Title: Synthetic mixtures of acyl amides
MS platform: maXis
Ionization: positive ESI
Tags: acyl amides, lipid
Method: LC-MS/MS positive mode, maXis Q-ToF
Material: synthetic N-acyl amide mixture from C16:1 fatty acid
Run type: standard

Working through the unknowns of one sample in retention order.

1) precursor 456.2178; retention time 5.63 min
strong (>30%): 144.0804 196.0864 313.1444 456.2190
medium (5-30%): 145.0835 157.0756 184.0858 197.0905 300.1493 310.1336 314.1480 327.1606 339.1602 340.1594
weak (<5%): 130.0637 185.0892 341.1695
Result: Low-mass fragments fit 157.0756 C10H9N2+, 144.0804 C10H10N+. Formula: undetermined. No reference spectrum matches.

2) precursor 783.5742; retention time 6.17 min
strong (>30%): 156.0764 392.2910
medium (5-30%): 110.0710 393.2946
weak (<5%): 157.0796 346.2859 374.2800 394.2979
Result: The ion at 392.2910 would be the monomer if this is a proton-bound dimer. Low-mass fragments fit 156.0764 C6H10N3O2+, 110.0710 C5H8N3+. Formula: undetermined. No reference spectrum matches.

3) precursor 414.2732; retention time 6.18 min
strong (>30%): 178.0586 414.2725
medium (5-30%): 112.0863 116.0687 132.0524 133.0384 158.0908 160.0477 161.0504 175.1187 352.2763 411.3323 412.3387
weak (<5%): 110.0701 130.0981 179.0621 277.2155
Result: C22H37N3NaO3+; most likely C22H37N3O3 as [M+Na]+. No structure assigned. Likely class: Carboxylic acids and derivatives. Estimated probability 0.85.
Possible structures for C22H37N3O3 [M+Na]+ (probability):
  0.23 His-C16:1, CCCCCCC=CCCCCCCCC(=O)NC(Cc1ncc[nH]1)C(=O)O
  0.77 something else

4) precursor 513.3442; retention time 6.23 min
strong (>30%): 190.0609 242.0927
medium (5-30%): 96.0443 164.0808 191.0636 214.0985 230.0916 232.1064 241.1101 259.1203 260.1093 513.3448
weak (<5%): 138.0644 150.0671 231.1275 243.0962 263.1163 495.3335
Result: Best ion formula, uncertain: C29H45N4O4+. Estimated probability 0.54.

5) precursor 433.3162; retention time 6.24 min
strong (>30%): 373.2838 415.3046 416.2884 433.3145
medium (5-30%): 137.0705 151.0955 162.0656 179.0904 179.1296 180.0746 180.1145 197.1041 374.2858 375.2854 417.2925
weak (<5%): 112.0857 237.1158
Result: Neutral losses: NH3 to 416.2884, H2O to 415.3046. C22H42N4NaO3+; most likely C22H42N4O3 as [M+Na]+. No structure assigned. Estimated probability 0.80.

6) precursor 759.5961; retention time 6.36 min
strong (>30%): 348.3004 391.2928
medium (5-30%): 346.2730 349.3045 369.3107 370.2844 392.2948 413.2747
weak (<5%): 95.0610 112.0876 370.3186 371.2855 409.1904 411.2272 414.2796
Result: C42H80N4NaO6+; most likely C21H40N2O3 as [2M+Na]+. No structure assigned. Likely class: Carboxylic acids and derivatives. This ion alone may not settle the call. Estimated probability 0.90.

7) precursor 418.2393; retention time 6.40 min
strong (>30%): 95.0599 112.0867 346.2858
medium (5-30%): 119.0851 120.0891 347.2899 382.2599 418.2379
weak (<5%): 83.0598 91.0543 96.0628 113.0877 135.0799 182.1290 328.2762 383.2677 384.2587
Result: Low-mass fragments fit 119.0851 C9H11+, 112.0867 C5H10N3+, 95.0599 C5H7N2+. Formula: undetermined. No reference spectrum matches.

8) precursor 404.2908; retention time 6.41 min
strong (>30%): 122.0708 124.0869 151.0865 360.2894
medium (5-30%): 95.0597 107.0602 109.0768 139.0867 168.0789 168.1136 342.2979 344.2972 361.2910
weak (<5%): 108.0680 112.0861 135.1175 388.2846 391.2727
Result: Fragment formulas: 151.0865 C8H11N2O+, 124.0869 C6H10N3+, 122.0708 C6H8N3+. Best ion formula, uncertain: C23H38N3O3+. Estimated probability 0.70.
Possible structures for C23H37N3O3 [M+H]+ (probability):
  0.13 CCCCCC1CCC(C(=O)Nc2ccc(N)cc2NC(=O)OC(C)(C)C)CC1
  0.87 something else

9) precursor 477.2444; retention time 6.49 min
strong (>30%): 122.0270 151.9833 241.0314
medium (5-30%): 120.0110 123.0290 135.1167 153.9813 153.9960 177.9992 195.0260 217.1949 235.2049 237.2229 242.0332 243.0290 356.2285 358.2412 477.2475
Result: Low-mass fragments fit 135.1167 C10H15+. Formula: undetermined. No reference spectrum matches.

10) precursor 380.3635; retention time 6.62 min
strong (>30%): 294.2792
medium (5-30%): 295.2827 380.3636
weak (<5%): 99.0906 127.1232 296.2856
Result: Tentative formulas, best first: C23H46N3O+ (52% of fragment height). The first would be C23H45N3O as [M+H]+. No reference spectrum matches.

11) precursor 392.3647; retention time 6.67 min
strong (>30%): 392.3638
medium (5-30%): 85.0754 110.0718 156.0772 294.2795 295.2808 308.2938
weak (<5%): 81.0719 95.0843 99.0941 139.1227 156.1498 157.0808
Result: Low-mass fragments fit 139.1227 C8H15N2+, 85.0754 C4H9N2+. Formula: undetermined. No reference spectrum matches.

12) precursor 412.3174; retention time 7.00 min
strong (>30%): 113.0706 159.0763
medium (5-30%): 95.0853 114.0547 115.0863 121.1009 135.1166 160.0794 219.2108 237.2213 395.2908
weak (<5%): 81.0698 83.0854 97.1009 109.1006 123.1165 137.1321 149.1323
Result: A weak lead: FA 16:1 amide of citrulline, C22H41N3O4, [M+H]+. Estimated probability 0.68.

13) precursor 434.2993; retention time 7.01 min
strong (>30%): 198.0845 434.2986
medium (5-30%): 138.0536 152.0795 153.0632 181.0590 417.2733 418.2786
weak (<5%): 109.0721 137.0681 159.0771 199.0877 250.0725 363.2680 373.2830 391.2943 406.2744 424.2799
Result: Fragment formulas: 198.0845 C6H13N3NaO3+, 153.0632 C5H10N2NaO2+, 152.0795 C5H11N3NaO+, 137.0681 C5H10N2NaO+. Probably FA 16:1 amide of citrulline, C22H41N3O4, as [M+Na]+. Estimated probability 0.70.

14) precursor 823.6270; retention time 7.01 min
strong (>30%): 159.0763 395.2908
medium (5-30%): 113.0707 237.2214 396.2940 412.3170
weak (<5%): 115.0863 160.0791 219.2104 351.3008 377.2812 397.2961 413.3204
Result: A weak lead: FA 16:1 amide of citrulline, C22H41N3O4, [2M+H]+. This ion alone may not settle the call. Estimated probability 0.59.

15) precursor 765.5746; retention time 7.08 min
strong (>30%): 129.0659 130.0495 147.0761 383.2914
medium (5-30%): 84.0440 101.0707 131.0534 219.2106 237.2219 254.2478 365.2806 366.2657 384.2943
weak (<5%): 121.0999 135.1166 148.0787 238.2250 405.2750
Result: A weak lead: FA 16:1 amide of glutamine, C21H38N2O4, [2M+H]+. This ion alone may not settle the call. Estimated probability 0.62.

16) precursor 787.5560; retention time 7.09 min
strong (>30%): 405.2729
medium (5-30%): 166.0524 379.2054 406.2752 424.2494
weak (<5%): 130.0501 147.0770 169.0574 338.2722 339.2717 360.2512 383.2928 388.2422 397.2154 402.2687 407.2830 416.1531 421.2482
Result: A weak lead: FA 16:1 amide of glutamine, C21H38N2O4, [2M+Na]+. This ion alone may not settle the call. Estimated probability 0.70.

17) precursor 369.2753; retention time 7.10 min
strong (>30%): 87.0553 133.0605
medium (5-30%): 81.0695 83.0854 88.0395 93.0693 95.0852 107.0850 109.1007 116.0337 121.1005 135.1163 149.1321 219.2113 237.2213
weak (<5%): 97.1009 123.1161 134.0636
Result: A weak lead: FA 16:1 amide of asparagine, C20H36N2O4, [M+H]+. Estimated probability 0.69.

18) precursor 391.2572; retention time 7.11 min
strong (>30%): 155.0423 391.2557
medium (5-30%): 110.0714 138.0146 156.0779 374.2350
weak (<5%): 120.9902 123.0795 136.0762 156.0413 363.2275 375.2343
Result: Best ion formula, uncertain: C20H36N2NaO4+. Estimated probability 0.66.

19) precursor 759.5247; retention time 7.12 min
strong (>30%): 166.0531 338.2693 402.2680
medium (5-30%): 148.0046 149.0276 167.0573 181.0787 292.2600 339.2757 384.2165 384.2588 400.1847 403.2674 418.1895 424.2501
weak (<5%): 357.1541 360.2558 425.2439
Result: A weak lead: FA 16:1 amide of asparagine, C20H36N2O4, [2M+Na]+. This ion alone may not settle the call. Estimated probability 0.67.

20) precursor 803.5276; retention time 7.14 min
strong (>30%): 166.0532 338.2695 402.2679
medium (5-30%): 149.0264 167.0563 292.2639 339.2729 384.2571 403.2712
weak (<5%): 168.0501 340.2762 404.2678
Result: C42H79N2O8S2+; most likely C21H39NO4S as [2M+H]+. No structure assigned. This ion alone may not settle the call. Estimated probability 0.82.

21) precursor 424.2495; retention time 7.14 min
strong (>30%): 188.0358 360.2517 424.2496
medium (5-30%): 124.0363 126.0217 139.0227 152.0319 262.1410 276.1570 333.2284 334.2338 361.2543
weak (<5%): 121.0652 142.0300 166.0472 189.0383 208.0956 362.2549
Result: Fragments: 276.1570 C14H23NNaO3+, 262.1410 C13H21NNaO3+, 188.0358 C5H11NNaO3S+, 152.0319 C5H7NNaO3+, 126.0217 C2H8NO3S+, 124.0363 C4H7NNaO2+. C21H39NNaO4S+; most likely C21H39NO4S as [M+Na]+. No structure assigned.

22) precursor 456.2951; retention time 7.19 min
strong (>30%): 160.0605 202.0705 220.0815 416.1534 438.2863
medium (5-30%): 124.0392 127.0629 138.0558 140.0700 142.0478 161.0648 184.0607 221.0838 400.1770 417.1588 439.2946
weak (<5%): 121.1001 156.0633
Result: Low-mass fragments fit 140.0700 C7H10NO2+, 124.0392 C6H6NO2+. Formula: undetermined. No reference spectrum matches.

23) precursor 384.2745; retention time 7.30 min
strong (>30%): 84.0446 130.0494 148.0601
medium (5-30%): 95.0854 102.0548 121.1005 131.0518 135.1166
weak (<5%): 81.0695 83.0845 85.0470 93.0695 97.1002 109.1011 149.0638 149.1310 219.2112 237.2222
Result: A weak lead: FA 16:1 amide of glutamic acid, C21H37NO5, [M+H]+. Estimated probability 0.62.

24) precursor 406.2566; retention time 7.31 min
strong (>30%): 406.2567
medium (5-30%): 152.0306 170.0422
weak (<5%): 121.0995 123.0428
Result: Peaks explained: 170.0422 C5H9NNaO4+, 152.0306 C5H7NNaO3+, 123.0428 C7H7O2+. A weak lead: FA 16:1 amide of glutamic acid, C21H37NO5, [M+Na]+. Estimated probability 0.52.

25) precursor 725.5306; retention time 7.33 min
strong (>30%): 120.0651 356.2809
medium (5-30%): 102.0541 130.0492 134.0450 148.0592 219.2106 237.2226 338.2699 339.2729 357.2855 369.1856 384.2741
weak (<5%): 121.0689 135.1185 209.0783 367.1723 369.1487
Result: Low-mass fragments fit 130.0492 C5H8NO3+, 120.0651 C4H10NO3+. Formula: undetermined. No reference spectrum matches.
